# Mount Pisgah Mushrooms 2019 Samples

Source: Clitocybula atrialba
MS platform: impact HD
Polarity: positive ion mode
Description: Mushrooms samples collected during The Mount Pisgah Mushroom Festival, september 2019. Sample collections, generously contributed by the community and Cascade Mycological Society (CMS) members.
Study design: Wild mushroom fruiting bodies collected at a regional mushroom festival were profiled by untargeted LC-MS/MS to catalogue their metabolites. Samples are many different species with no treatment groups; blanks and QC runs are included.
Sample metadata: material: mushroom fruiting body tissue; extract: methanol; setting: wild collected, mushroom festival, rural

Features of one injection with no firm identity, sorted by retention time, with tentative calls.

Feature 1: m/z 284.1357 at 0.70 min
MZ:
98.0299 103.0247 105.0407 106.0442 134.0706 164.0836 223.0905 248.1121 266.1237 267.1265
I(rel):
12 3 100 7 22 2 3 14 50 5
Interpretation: Losses from the precursor: H2O to 266.1237. Tentative formulas, best first: C11H18N5O4+ (53% of fragment height). Top candidate: [M+H]+ of C11H17N5O4. Assuming C11H18N5O4+: assigned ions: 266.1237 C11H16N5O3+, 134.0706 C7H8N3+. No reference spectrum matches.

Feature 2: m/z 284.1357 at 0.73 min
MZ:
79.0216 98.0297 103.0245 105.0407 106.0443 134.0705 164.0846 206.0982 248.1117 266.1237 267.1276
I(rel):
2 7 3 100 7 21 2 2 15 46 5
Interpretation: Losses from the precursor: H2O to 266.1237. Tentative formulas, best first: C11H18N5O4+ (56% of fragment height). Top candidate: [M+H]+ of C11H17N5O4. Assuming C11H18N5O4+: fragment formulas: 266.1237 C11H16N5O3+, 134.0705 C7H8N3+. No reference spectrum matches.

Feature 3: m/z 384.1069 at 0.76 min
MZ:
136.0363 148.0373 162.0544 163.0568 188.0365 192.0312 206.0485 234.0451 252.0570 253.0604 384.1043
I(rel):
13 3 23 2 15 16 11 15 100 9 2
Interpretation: No confident formula. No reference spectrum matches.

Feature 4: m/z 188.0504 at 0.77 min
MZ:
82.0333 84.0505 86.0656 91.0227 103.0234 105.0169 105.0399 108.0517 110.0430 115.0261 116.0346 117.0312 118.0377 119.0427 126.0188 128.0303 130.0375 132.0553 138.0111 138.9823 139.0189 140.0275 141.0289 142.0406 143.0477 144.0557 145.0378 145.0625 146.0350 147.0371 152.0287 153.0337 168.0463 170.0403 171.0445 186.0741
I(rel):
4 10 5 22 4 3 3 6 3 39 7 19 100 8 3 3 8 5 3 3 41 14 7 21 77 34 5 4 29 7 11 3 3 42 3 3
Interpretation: Losses from the precursor: H2O to 170.0403, 2 H2O to 152.0287. No confident formula. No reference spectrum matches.

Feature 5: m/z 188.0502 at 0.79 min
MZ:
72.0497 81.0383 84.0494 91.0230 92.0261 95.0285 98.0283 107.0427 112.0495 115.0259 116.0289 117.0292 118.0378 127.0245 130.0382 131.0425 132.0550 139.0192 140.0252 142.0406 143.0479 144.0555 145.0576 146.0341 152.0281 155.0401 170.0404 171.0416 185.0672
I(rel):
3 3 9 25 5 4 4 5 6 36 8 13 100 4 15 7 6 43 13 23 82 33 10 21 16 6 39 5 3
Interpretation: Losses from the precursor: H2O to 170.0404, 2 H2O to 152.0281. No confident formula. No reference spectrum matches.

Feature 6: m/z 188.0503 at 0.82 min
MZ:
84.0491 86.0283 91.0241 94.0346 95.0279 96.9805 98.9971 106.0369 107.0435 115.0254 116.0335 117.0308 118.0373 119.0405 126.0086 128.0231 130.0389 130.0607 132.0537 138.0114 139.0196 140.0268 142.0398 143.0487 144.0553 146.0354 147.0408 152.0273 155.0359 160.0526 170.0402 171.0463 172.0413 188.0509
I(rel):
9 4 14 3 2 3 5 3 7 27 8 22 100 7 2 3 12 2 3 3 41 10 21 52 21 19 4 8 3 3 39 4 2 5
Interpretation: Losses from the precursor: H2O to 170.0402. No confident formula. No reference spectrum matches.

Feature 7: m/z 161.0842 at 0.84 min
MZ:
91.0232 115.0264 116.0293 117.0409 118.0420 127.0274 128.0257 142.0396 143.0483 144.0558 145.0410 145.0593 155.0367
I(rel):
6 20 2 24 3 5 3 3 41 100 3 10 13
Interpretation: Probably not a sample metabolite as such: calcium adduct ion, CaC6H17O2+.

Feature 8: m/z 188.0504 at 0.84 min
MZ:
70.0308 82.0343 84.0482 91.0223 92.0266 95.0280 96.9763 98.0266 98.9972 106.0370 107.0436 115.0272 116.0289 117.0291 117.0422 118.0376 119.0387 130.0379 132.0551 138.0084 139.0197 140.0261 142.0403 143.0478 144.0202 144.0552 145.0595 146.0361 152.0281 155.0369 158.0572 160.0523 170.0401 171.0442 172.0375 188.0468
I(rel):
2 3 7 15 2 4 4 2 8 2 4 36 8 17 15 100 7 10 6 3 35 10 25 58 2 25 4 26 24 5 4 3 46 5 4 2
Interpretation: Losses from the precursor: H2O to 170.0401, 2 H2O to 152.0281. No confident formula. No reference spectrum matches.

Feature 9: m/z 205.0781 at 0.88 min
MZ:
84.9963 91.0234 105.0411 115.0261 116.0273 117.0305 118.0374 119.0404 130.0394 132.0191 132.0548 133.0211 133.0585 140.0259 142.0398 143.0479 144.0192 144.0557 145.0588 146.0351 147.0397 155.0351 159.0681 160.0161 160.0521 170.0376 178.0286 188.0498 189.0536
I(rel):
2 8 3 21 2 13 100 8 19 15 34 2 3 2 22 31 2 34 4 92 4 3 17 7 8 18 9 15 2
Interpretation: No confident formula. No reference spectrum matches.

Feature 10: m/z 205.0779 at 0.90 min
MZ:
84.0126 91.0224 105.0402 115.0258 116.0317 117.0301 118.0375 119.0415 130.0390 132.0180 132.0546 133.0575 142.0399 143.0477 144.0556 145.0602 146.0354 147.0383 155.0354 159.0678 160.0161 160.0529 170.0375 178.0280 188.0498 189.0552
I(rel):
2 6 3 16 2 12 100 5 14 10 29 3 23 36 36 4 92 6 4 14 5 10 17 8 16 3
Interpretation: Losses from the precursor: NH3 to 188.0498. No confident formula. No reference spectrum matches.

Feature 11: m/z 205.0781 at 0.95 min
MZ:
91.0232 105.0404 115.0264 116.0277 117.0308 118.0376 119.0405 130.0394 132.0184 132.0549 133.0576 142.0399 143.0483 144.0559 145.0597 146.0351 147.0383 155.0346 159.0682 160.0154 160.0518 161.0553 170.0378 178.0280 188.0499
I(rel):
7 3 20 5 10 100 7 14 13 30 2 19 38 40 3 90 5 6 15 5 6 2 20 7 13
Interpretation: Losses from the precursor: NH3 to 188.0499. No confident formula. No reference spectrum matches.

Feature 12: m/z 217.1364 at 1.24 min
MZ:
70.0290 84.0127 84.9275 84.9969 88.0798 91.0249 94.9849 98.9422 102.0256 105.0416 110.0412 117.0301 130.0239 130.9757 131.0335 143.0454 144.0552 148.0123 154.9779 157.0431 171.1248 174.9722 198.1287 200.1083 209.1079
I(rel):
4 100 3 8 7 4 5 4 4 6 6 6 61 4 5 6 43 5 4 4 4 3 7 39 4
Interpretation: Losses from the precursor: NH3 to 200.1083. No confident formula. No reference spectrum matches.

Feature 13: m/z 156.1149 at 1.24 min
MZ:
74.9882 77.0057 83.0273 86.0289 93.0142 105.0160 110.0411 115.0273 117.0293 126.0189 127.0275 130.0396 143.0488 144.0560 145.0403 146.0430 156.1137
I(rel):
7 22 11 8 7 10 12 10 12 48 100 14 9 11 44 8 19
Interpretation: No confident formula. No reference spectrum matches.

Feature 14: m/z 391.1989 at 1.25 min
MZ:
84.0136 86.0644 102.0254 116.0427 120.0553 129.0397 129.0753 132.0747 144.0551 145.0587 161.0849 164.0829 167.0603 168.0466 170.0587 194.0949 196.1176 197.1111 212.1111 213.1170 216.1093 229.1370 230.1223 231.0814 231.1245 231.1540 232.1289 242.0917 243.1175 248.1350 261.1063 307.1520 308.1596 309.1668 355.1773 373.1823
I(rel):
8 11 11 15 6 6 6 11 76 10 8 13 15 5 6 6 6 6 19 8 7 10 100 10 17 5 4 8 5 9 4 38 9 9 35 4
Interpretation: Losses from the precursor: 2 H2O to 355.1773. Fragments with one fitting formula: 144.0551 C8H6N3+, 120.0553 C6H6N3+. No confident formula. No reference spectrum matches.

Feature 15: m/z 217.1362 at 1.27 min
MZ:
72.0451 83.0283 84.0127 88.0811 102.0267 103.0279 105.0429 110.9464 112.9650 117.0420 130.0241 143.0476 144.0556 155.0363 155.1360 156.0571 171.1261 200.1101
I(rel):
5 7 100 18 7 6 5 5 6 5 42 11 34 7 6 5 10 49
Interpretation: Losses from the precursor: NH3 to 200.1101. Fragments with one fitting formula: 72.0451 C3H6NO+. No confident formula. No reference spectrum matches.

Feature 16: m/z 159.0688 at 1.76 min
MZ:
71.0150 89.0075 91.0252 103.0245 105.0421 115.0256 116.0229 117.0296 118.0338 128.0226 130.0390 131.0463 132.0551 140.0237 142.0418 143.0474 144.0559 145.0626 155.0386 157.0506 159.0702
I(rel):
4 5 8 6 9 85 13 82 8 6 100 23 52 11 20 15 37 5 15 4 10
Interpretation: Losses from the precursor: NH3 to 142.0418. No confident formula. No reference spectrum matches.
